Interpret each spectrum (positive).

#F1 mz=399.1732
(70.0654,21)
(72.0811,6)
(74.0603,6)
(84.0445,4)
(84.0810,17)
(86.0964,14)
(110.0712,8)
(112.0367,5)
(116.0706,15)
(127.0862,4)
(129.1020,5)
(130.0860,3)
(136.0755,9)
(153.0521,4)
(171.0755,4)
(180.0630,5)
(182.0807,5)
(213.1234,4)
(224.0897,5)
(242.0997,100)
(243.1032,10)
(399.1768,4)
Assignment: Ion C16H28N2NaO8+, likely [M+Na]+ of C16H28N2O8; structure open. This ion alone may not settle the call. RT 0.7 min.
Peaks: 399.1768: precursor; 242.0997: C9H17NNaO5+; 224.0897: C9H15NNaO4+; 213.1234: C10H17N2O3+; 182.0807: C9H12NO3+; 180.0630: C7H11NNaO3+; 136.0755: C8H10NO+; 129.1020: C6H13N2O+; 116.0706: C5H10NO2+; 112.0367: C3H7NNaO2+; 86.0964: C5H12N+; 84.0810: C5H10N+; 84.0445: C4H6NO+; 74.0603: C3H8NO+; 72.0811: C4H10N+; 70.0654: C4H8N+

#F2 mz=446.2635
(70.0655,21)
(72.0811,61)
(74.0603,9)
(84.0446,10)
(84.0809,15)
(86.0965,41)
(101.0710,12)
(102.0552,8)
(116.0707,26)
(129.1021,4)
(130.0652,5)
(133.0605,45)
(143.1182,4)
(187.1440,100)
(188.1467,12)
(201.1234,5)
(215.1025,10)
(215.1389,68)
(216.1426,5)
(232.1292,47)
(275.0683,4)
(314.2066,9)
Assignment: Ion C19H36N5O7+, likely [M+H]+ of C19H35N5O7; structure open. This scan alone may not settle the call. RT 1.1 min.
Peaks: 314.2066: C15H28N3O4+; 232.1292: C9H18N3O4+; 215.1389: C10H19N2O3+; 215.1025: C9H15N2O4+; 201.1234: C9H17N2O3+; 187.1440: C9H19N2O2+; 143.1182: C7H15N2O+; 133.0605: C4H9N2O3+; 130.0652: C9H8N+; 116.0707: C5H10NO2+; 102.0552: C4H8NO2+; 101.0710: C4H9N2O+; 86.0965: C5H12N+; 84.0809: C5H10N+; 84.0446: C4H6NO+; 74.0603: C3H8NO+; 72.0811: C4H10N+; 70.0655: C4H8N+

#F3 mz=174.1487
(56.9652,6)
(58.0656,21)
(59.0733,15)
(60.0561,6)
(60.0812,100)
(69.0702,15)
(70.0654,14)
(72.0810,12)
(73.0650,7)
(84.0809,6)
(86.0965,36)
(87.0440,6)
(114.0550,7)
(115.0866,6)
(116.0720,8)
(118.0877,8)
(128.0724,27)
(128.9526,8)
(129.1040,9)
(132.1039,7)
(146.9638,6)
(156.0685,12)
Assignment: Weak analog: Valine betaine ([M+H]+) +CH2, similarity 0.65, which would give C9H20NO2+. Ranked ion formulas (unconfirmed): C9H20NO2+ (score 0.41, explains 62%). Small ions: 115.0866 C5H11N2O+, 87.0440 C4H7O2+, 86.0965 C5H12N+, 84.0809 C5H10N+, 73.0650 C4H9O+, 72.0810 C4H10N+, 70.0654 C4H8N+, 69.0702 C5H9+, 60.0812 C3H10N+, 58.0656 C3H8N+. RT 0.4 min.

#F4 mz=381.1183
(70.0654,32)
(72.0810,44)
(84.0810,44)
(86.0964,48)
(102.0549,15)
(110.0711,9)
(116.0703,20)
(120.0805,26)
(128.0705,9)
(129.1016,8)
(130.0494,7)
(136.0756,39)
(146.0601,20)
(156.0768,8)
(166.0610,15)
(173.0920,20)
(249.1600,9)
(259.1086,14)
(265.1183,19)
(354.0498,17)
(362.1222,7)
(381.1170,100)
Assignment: Ranked ion formulas (unconfirmed): C19H17N4O5+ (score 0.18, explains 89%). Small ions: 173.0920 C7H13N2O3+, 130.0494 C5H8NO3+, 120.0805 C8H10N+, 116.0703 C5H10NO2+, 110.0711 C5H8N3+, 102.0549 C4H8NO2+, 86.0964 C5H12N+, 84.0810 C5H10N+, 72.0810 C4H10N+, 70.0654 C4H8N+. RT 0.8 min.

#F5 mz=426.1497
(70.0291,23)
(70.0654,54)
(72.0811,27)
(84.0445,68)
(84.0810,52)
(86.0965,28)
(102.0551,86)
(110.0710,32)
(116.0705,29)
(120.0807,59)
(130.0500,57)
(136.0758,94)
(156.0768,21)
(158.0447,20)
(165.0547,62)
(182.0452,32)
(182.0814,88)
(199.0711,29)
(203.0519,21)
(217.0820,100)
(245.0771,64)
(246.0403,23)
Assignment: Tentatively Asp-Glu-Tyr, NC(CC(=O)O)C(=O)NC(CCC(=O)O)C(=O)NC(Cc1ccc(O)cc1)C(=O)O or a related isomer (C18H23N3O9, [M+H]+). RT 0.7 min.
Chance of each structure for C18H23N3O9 [M+H]+: Asp-Glu-Tyr, NC(CC(=O)O)C(=O)NC(CCC(=O)O)C(=O)NC(Cc1ccc(O)cc1)C(=O)O, p=0.58; not listed, p=0.42
Peaks: 246.0403: C12H8NO5+; 245.0771: C9H13N2O6+; 217.0820: C8H13N2O5+; 203.0519: C3H11N2O8+; 199.0711: C8H11N2O4+; 182.0814: C9H12NO3+; 182.0452: C8H8NO4+; 165.0547: C9H9O3+; 158.0447: C6H8NO4+; 156.0768: C6H10N3O2+; 136.0758: C8H10NO+; 130.0500: C5H8NO3+; 120.0807: C8H10N+; 116.0705: C5H10NO2+; 110.0710: C5H8N3+; 102.0551: C4H8NO2+; 86.0965: C5H12N+; 84.0810: C5H10N+; 84.0445: C4H6NO+; 72.0811: C4H10N+; 70.0654: C4H8N+; 70.0291: C3H4NO+

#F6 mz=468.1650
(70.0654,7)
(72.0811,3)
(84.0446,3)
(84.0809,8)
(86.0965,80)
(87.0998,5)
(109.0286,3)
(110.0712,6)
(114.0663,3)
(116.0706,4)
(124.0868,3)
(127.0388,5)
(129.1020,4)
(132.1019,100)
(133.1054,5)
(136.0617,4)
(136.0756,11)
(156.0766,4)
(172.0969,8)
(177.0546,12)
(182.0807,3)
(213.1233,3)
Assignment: Ranked ion formulas (unconfirmed): C17H30N3O10S+ (score 0.13, explains 93%). Small ions: 110.0712 C5H8N3+, 86.0965 C5H12N+, 84.0809 C5H10N+, 70.0654 C4H8N+. RT 0.4 min.

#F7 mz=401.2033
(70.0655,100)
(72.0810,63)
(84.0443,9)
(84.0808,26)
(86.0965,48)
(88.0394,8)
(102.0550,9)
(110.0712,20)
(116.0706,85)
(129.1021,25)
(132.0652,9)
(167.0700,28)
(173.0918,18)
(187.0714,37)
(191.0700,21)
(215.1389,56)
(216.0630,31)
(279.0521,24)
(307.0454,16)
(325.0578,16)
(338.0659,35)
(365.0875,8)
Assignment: Ion C17H29N4O7+, likely [M+H]+ of C17H28N4O7; structure open. RT 1.1 min.
Peaks: 215.1389: C10H19N2O3+; 191.0700: C11H11O3+; 187.0714: C7H11N2O4+; 173.0918: C7H13N2O3+; 167.0700: C9H11O3+; 132.0652: C5H10NO3+; 129.1021: C6H13N2O+; 116.0706: C5H10NO2+; 110.0712: C5H8N3+; 102.0550: C4H8NO2+; 88.0394: C3H6NO2+; 86.0965: C5H12N+; 84.0808: C5H10N+; 84.0443: C4H6NO+; 72.0810: C4H10N+; 70.0655: C4H8N+

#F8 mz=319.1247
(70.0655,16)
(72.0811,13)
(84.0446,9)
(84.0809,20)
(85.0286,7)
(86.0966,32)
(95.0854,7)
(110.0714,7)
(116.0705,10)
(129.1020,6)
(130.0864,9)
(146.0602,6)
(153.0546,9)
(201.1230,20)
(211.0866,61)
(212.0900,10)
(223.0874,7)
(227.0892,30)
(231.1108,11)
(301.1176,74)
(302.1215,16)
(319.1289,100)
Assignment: Small ions: 130.0864 C6H12NO2+, 116.0705 C5H10NO2+, 95.0854 C7H11+, 86.0966 C5H12N+, 85.0286 C4H5O2+, 84.0809 C5H10N+, 84.0446 C4H6NO+, 72.0811 C4H10N+, 70.0655 C4H8N+. RT 0.7 min.

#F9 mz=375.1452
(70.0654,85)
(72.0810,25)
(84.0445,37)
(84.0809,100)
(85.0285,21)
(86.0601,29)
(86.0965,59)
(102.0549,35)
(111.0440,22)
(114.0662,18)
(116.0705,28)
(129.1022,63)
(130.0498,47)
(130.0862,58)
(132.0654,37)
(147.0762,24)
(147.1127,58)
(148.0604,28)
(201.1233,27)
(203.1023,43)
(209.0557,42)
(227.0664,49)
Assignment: Small ions: 147.1127 C6H15N2O2+, 147.0762 C5H11N2O3+, 132.0654 C5H10NO3+, 130.0498 C5H8NO3+, 116.0705 C5H10NO2+, 102.0549 C4H8NO2+, 86.0965 C5H12N+, 86.0601 C4H8NO+, 85.0285 C4H5O2+, 84.0809 C5H10N+, 84.0445 C4H6NO+, 72.0810 C4H10N+, 70.0654 C4H8N+. RT 0.4 min.

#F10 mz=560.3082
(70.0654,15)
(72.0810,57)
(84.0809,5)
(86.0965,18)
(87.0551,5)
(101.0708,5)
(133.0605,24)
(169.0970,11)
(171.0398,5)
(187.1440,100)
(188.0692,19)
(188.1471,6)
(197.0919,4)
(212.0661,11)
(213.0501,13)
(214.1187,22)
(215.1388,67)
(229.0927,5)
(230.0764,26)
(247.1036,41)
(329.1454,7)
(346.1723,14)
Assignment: Small ions: 171.0398 C6H7N2O4+, 101.0708 C4H9N2O+, 86.0965 C5H12N+, 84.0809 C5H10N+, 72.0810 C4H10N+, 70.0654 C4H8N+. RT 1.0 min.

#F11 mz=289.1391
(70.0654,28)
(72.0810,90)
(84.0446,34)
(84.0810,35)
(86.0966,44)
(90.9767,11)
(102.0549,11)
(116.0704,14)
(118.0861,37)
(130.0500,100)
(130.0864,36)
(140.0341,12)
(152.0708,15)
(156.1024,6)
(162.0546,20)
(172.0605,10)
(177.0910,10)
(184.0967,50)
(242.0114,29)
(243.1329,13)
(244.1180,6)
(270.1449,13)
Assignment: Ion C12H21N2O6+, likely [M+H]+ of C12H20N2O6; structure open. This scan alone may not settle the call. RT 1.3 min.
Chance of each structure for C12H20N2O6 [M+H]+: CC(=O)NC(CCC(=O)NC(C(=O)O)C(C)C)C(=O)O (in silico), p=0.12; CCCC(NC(=O)CCC(NC(C)=O)C(=O)O)C(=O)O, p=0.04; CC(=O)NC(CCC(=O)O)C(=O)NC(C(=O)O)C(C)C (in silico), p=0.03; not listed, p=0.81
Peaks: 244.1180: C11H18NO5+ loss of CH3NO; 243.1329: C11H19N2O4+ loss of CH2O2; 184.0967: C9H14NO3+; 177.0910: C11H13O2+; 172.0605: C7H10NO4+; 162.0546: C9H8NO2+; 156.1024: C8H14NO2+; 152.0708: C8H10NO2+; 140.0341: C6H6NO3+; 130.0864: C6H12NO2+; 130.0500: C5H8NO3+; 118.0861: C5H12NO2+; 116.0704: C5H10NO2+; 102.0549: C4H8NO2+; 86.0966: C5H12N+; 84.0810: C5H10N+; 84.0446: C4H6NO+; 72.0810: C4H10N+; 70.0654: C4H8N+

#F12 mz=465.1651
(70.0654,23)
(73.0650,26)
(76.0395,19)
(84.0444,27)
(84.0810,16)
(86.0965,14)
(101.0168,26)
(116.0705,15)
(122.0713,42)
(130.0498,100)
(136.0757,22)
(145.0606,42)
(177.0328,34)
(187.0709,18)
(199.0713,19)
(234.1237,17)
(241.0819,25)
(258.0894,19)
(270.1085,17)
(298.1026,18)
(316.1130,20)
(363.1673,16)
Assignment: Ranked ion formulas (unconfirmed): C17H29N4O9S+ (score 0.18, explains 100%). Small ions: 145.0606 C5H9N2O3+, 130.0498 C5H8NO3+, 116.0705 C5H10NO2+, 86.0965 C5H12N+, 84.0810 C5H10N+, 84.0444 C4H6NO+, 76.0395 C2H6NO2+, 73.0650 C4H9O+, 70.0654 C4H8N+. RT 1.5 min.

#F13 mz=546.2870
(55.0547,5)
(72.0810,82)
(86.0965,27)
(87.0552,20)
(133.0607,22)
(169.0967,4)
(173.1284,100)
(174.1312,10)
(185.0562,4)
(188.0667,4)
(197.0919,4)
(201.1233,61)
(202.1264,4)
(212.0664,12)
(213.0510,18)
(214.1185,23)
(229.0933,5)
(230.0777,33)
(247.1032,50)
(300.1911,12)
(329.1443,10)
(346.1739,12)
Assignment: Ion C22H40N7O9+, likely [M+H]+ of C22H39N7O9; structure open. This scan alone may not settle the call. RT 1.1 min.
Peaks: 300.1911: C14H26N3O4+; 247.1032: C8H15N4O5+; 229.0933: C8H13N4O4+; 214.1185: C9H16N3O3+; 212.0664: C8H10N3O4+; 201.1233: C9H17N2O3+; 197.0919: C9H13N2O3+; 188.0667: C6H10N3O4+; 173.1284: C8H17N2O2+; 169.0967: C8H13N2O2+; 133.0607: C4H9N2O3+; 87.0552: C3H7N2O+; 86.0965: C5H12N+; 72.0810: C4H10N+; 55.0547: C4H7+

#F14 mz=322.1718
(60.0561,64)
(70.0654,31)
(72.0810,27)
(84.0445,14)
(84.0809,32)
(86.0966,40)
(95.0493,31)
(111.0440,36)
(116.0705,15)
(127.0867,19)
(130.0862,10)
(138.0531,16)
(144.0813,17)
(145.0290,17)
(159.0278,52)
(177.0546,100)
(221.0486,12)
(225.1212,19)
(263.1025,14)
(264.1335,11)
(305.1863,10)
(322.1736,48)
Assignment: Ion C14H25N3NaO4+, likely [M+Na]+ of C14H25N3O4; structure open. This scan alone may not settle the call. RT 1.4 min.
Peaks: 322.1736: precursor; 225.1212: C9H18N2NaO3+ loss of C5H7NO; 177.0546: C10H9O3+; 159.0278: C4H5N3O4+•; 145.0290: C9H5O2+; 144.0813: C10H10N+; 138.0531: C5H9NNaO2+; 130.0862: C6H12NO2+; 127.0867: C6H11N2O+; 116.0705: C5H10NO2+; 111.0440: C6H7O2+; 95.0493: C6H7O+; 86.0966: C5H12N+; 84.0809: C5H10N+; 84.0445: C4H6NO+; 72.0810: C4H10N+; 70.0654: C4H8N+

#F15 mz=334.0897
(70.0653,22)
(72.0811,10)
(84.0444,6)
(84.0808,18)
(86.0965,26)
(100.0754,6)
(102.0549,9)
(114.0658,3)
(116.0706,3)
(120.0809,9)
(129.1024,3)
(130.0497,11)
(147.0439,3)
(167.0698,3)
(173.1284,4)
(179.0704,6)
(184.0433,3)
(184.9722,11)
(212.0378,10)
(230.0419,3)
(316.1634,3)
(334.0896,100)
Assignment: Ion C14H17NNaO7+, likely [M+Na]+ of C14H17NO7; structure open. This ion alone may not settle the call. RT 1.3 min.
Peaks: 334.0896: precursor; 230.0419: C10H9NNaO4+; 179.0704: C10H11O3+; 167.0698: C9H11O3+; 147.0439: C9H7O2+; 130.0497: C5H8NO3+; 120.0809: C8H10N+; 116.0706: C5H10NO2+; 102.0549: C4H8NO2+; 100.0754: C5H10NO+; 86.0965: C5H12N+; 84.0808: C5H10N+; 84.0444: C4H6NO+; 72.0811: C4H10N+; 70.0653: C4H8N+

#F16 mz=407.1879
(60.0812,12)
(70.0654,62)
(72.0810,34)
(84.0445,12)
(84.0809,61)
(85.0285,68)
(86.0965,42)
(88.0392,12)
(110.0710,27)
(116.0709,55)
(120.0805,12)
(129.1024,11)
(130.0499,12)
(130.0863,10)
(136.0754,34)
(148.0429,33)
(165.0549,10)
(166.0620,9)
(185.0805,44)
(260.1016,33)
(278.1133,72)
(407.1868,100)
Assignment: Ranked ion formulas (unconfirmed): C14H27N6O8+ (score 0.16, explains 95%). Small ions: 130.0863 C6H12NO2+, 130.0499 C5H8NO3+, 129.1024 C6H13N2O+, 120.0805 C8H10N+, 116.0709 C5H10NO2+, 110.0710 C5H8N3+, 88.0392 C3H6NO2+, 86.0965 C5H12N+, 85.0285 C4H5O2+, 84.0809 C5H10N+, 84.0445 C4H6NO+, 72.0810 C4H10N+, 70.0654 C4H8N+, 60.0812 C3H10N+. RT 1.4 min.

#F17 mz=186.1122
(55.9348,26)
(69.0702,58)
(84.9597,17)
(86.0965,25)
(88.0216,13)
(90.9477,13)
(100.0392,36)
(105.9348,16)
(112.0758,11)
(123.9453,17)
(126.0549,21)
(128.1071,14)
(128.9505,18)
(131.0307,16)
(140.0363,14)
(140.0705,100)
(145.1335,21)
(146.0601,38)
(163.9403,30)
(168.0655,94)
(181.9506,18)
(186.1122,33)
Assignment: Ion formula probably C9H16NO3+. Much of the strong signal is not assigned to this ion. RT 0.8 min.

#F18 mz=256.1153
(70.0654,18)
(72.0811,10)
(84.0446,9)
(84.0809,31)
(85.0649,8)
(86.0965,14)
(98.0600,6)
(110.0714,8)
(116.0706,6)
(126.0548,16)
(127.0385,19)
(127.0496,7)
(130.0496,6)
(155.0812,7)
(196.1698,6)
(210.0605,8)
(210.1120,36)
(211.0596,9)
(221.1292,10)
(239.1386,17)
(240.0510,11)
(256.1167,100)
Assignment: The ion is C10H19NNaO5+. This ion alone may not settle the call. RT 0.6 min.
Peaks: 256.1167: precursor; 130.0496: C5H8NO3+; 127.0385: C6H7O3+; 126.0548: C6H8NO2+; 116.0706: C5H10NO2+; 98.0600: C5H8NO+; 86.0965: C5H12N+; 85.0649: C5H9O+; 84.0809: C5H10N+; 84.0446: C4H6NO+; 72.0811: C4H10N+; 70.0654: C4H8N+

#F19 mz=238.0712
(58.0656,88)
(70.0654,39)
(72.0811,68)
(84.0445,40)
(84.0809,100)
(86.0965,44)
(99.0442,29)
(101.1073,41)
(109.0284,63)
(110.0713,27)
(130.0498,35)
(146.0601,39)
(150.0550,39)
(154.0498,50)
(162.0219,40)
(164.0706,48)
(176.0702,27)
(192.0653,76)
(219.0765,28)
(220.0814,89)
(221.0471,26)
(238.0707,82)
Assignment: Ion formula probably C11H12NO5+. RT 0.4 min.
Chance of each structure for C11H11NO5 [M+H]+: O=C(CN1C(=O)CCC1C(=O)O)c1ccco1, p=0.14; not listed, p=0.86
Peaks: 238.0707: precursor; 192.0653: C10H10NO3+ loss of CH2O2; 176.0702: C10H10NO2+ loss of CH2O3; 164.0706: C9H10NO2+ loss of C2H2O3; 154.0498: C7H8NO3+ loss of C4H4O2; 150.0550: C8H8NO2+ loss of C3H4O3; 146.0601: C9H8NO+ loss of C2H4O4; 130.0498: C5H8NO3+; 109.0284: C6H5O2+; 99.0442: C5H7O2+; 84.0445: C4H6NO+; 70.0654: C4H8N+; 58.0656: C3H8N+

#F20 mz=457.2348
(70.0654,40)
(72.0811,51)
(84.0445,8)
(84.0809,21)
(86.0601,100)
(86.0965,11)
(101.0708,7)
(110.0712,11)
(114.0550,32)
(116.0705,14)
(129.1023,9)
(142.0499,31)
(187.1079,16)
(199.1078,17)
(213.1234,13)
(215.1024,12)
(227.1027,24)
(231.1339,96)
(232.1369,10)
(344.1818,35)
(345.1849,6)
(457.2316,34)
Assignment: Small ions: 142.0499 C6H8NO3+, 129.1023 C6H13N2O+, 116.0705 C5H10NO2+, 114.0550 C5H8NO2+, 101.0708 C4H9N2O+, 86.0965 C5H12N+, 86.0601 C4H8NO+, 84.0809 C5H10N+, 84.0445 C4H6NO+, 72.0811 C4H10N+, 70.0654 C4H8N+. RT 0.5 min.

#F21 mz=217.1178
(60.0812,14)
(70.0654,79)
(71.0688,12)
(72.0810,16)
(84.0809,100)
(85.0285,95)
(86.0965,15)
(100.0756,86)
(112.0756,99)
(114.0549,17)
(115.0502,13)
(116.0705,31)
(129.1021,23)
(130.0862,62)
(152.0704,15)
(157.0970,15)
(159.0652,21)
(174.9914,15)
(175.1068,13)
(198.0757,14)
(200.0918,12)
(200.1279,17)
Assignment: Ion C9H17N2O4+, likely [M+H]+ of C9H16N2O4; structure open. Class: Carboxylic acids and derivatives. This scan alone may not settle the call. RT 0.4 min.
Chance of each structure for C9H16N2O4 [M+H]+: 2,5-Bis(acetylamino)pentanoic acid, CC(=O)NCCCC(NC(C)=O)C(=O)O, p=0.19; not listed, p=0.81
Peaks: 200.0918: C9H14NO4+ loss of NH3; 175.1068: C7H15N2O3+ loss of C2H2O; 159.0652: C7H11O4+ loss of C2H6N2; 157.0970: C7H13N2O2+ loss of C2H4O2; 152.0704: C8H10NO2+ loss of CH7NO2; 130.0862: C6H12NO2+ loss of C3H5NO2; 129.1021: C6H13N2O+ loss of C3H4O3; 116.0705: C5H10NO2+; 115.0502: C4H7N2O2+; 114.0549: C5H8NO2+; 112.0756: C6H10NO+; 100.0756: C5H10NO+; 86.0965: C5H12N+; 85.0285: C4H5O2+; 84.0809: C5H10N+; 72.0810: C4H10N+; 70.0654: C4H8N+; 60.0812: C3H10N+

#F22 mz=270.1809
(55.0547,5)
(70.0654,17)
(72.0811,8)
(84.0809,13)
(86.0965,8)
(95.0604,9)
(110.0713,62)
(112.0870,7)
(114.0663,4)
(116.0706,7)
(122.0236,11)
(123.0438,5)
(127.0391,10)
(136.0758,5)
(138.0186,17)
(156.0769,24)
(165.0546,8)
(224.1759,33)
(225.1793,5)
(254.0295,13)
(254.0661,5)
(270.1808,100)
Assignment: Ion formula probably C13H24N3O3+. RT 0.6 min.
Peaks: 270.1808: precursor; 224.1759: C12H22N3O+ loss of CH2O2; 156.0769: C6H10N3O2+; 138.0186: C6H4NO3+; 136.0758: C8H10NO+; 127.0391: C6H7O3+; 123.0438: C7H7O2+; 122.0236: C6H4NO2+; 116.0706: C5H10NO2+; 114.0663: C4H8N3O+; 112.0870: C5H10N3+; 110.0713: C5H8N3+; 95.0604: C5H7N2+; 86.0965: C5H12N+; 84.0809: C5H10N+; 72.0811: C4H10N+; 70.0654: C4H8N+; 55.0547: C4H7+

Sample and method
Organism or sample type: Mus musculus
Acquired on: Q Exactive
Preparation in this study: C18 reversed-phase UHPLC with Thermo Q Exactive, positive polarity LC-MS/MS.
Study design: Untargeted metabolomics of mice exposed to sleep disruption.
Treatment: sleep disruption (group not specified)
Strain: C57BL/6N
Method: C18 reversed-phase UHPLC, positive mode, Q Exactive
Dataset: ONR MouseStudy
Tags: Sleep disruption
